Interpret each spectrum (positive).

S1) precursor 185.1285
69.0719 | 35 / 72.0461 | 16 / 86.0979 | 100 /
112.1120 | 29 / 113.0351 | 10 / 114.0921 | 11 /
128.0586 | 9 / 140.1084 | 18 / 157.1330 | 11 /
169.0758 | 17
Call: Tentative composition C9H17N2O2+. This spectrum alone may not be enough to confirm it. Eluted at 4.9 min.

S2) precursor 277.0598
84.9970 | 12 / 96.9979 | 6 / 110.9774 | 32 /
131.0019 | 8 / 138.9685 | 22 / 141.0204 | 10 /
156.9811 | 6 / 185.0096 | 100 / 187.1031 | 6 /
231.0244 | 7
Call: Reads as metal adduct ion. Eluted at 4.9 min.

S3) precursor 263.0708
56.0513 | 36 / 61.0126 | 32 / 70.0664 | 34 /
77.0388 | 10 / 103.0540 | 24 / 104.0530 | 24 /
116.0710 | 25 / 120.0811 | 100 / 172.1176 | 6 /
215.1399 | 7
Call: By mass alone: 120.0811 C8H10N+, 116.0710 C5H10NO2+, 77.0388 C6H5+, 70.0664 C4H8N+. Eluted at 4.9 min.

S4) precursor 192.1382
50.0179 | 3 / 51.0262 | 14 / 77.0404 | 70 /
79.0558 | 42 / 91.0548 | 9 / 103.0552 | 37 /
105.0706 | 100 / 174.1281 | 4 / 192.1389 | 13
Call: Tentative composition C12H18NO+. A better scan would help confirm this. Eluted at 4.9 min.
Peak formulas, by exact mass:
  91.0548 C7H7+
  103.0552 C8H7+ (loss of C4H11NO)
  105.0706 C8H9+ (loss of C4H9NO)
  174.1281 C12H16N+ (loss of H2O)
  192.1389 C12H18NO+ precursor

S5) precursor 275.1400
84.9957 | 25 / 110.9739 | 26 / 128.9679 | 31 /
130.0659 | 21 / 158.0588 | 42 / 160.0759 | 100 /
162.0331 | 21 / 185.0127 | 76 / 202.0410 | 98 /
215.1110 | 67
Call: Tentative composition C15H19N2O3+. Another ion of the same compound would help confirm this. Much of the strong signal is not assigned to this ion. Eluted at 4.9 min.

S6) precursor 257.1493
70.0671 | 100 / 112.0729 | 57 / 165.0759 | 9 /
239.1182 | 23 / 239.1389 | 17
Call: Tentative composition C12H21N2O4+. Much of the strong signal is not assigned to this ion. Eluted at 5.0 min.

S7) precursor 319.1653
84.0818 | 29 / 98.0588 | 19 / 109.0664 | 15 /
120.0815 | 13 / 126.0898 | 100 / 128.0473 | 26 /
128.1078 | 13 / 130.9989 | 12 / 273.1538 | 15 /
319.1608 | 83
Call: By mass alone: 128.1078 C7H14NO+, 120.0815 C8H10N+, 84.0818 C5H10N+. Eluted at 5.0 min.

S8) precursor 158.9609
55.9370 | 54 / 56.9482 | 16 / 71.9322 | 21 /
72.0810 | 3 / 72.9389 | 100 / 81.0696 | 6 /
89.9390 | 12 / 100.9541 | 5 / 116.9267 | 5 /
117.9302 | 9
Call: Reads as inorganic or metal-containing ion. Eluted at 5.0 min.

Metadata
Source given for the study: vinegar
Acquired on: Agilent 5977B,  TripleTOF5600
Material: commercial vinegar
Dataset: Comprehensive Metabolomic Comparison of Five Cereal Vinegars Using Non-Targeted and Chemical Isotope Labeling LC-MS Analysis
Tags: GC-MS, LC-MS
